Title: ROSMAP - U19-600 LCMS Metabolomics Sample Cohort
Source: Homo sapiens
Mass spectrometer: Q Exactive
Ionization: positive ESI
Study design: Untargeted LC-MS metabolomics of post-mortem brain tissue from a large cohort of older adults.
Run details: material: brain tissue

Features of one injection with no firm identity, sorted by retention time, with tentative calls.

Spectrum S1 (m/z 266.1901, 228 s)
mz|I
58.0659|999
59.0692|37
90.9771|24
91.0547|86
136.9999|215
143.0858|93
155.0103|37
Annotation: Ion C19H24N+, likely [M+H]+ of C19H23N; structure open.
Peak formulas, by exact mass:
- 58.0659 = C3H8N+
- 91.0547 = C7H7+ loss of C12H17N
- 143.0858 = C11H11+ loss of C8H13N

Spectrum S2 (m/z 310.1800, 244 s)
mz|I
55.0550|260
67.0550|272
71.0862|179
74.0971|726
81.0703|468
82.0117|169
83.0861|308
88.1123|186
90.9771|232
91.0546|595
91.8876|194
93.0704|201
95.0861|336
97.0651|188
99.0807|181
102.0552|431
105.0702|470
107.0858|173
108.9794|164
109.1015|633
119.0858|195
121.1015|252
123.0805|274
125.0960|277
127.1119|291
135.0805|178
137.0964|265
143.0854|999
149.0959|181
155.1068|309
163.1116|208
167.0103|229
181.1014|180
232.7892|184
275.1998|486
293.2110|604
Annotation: Ion formula probably C20H24NO2+.
Peak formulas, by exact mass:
- 55.0550 = C4H7+
- 67.0550 = C5H7+
- 71.0862 = C5H11+
- 74.0971 = C4H12N+
- 81.0703 = C6H9+
- 83.0861 = C6H11+
- 88.1123 = C5H14N+
- 91.0546 = C7H7+
- 93.0704 = C7H9+
- 95.0861 = C7H11+
- 97.0651 = C6H9O+
- 99.0807 = C6H11O+
- 102.0552 = C4H8NO2+
- 105.0702 = C8H9+
- 107.0858 = C8H11+
- 109.1015 = C8H13+
- 119.0858 = C9H11+ loss of C11H13NO2
- 121.1015 = C9H13+ loss of C11H11NO2
- 123.0805 = C8H11O+ loss of C12H13NO
- 125.0960 = C8H13O+ loss of C12H11NO
- 127.1119 = C8H15O+ loss of C12H9NO
- 135.0805 = C9H11O+ loss of C11H13NO
- 137.0964 = C9H13O+ loss of C11H11NO
- 143.0854 = C11H11+ loss of C9H13NO2
- 149.0959 = C10H13O+ loss of C10H11NO
- 155.1068 = C9H15O2+ loss of C11H9N
- 163.1116 = C11H15O+ loss of C9H9NO
- 181.1014 = C14H13+ loss of C6H11NO2

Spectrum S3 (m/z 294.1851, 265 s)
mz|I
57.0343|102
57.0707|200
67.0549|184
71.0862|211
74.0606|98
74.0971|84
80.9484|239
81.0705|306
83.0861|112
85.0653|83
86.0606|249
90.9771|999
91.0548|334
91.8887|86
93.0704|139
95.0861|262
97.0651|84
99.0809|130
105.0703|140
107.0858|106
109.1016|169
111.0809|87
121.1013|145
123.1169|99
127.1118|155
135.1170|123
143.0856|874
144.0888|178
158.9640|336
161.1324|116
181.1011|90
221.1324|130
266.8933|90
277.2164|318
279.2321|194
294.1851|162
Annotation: Ion formula probably C20H24NO+. The call may need more than this one scan.
Peak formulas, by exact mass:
- 57.0343 = C3H5O+
- 57.0707 = C4H9+
- 67.0549 = C5H7+
- 71.0862 = C5H11+
- 74.0606 = C3H8NO+
- 74.0971 = C4H12N+
- 81.0705 = C6H9+
- 83.0861 = C6H11+
- 85.0653 = C5H9O+
- 86.0606 = C4H8NO+
- 91.0548 = C7H7+
- 93.0704 = C7H9+
- 95.0861 = C7H11+ loss of C13H13NO
- 97.0651 = C6H9O+ loss of C14H15N
- 99.0809 = C6H11O+ loss of C14H13N
- 105.0703 = C8H9+ loss of C12H15NO
- 107.0858 = C8H11+ loss of C12H13NO
- 109.1016 = C8H13+ loss of C12H11NO
- 111.0809 = C7H11O+ loss of C13H13N
- 121.1013 = C9H13+ loss of C11H11NO
- 123.1169 = C9H15+ loss of C11H9NO
- 127.1118 = C8H15O+ loss of C12H9N
- 135.1170 = C10H15+ loss of C10H9NO
- 143.0856 = C11H11+ loss of C9H13NO
- 161.1324 = C12H17+ loss of C8H7NO
- 181.1011 = C14H13+ loss of C6H11NO
- 221.1324 = C17H17+ loss of C3H7NO
- 294.1851 = C20H24NO+ (precursor)
Possible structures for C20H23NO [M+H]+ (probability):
- E-10-Hydroxyamitriptyline, CN(C)CCC=C1c2ccccc2CC(O)c2ccccc21 45%
- CN(C)CCCC1(O)c2ccccc2C=Cc2ccccc21 3%
- none of these 52%

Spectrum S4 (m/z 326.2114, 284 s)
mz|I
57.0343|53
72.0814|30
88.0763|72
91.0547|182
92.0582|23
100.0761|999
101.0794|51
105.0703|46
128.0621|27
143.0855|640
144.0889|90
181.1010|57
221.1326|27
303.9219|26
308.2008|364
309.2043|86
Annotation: [M+H]+ of C21H27NO2; best candidate, uncertain: CCC(=O)N(C)CC(C)C(O)(Cc1ccccc1)c1ccccc1.
Peak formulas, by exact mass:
- 57.0343 = C3H5O+
- 88.0763 = C4H10NO+
- 91.0547 = C7H7+
- 100.0761 = C5H10NO+
- 105.0703 = C8H9+
- 143.0855 = C11H11+ loss of C10H17NO2
- 181.1010 = C14H13+ loss of C7H15NO2
- 308.2008 = C21H26NO+ loss of H2O
Possible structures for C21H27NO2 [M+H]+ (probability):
- CCC(=O)N(C)CC(C)C(O)(Cc1ccccc1)c1ccccc1 67%
- Norpropoxyphene, CCC(=O)OC(Cc1ccccc1)(c1ccccc1)C(C)CNC 8%
- none of these 25%
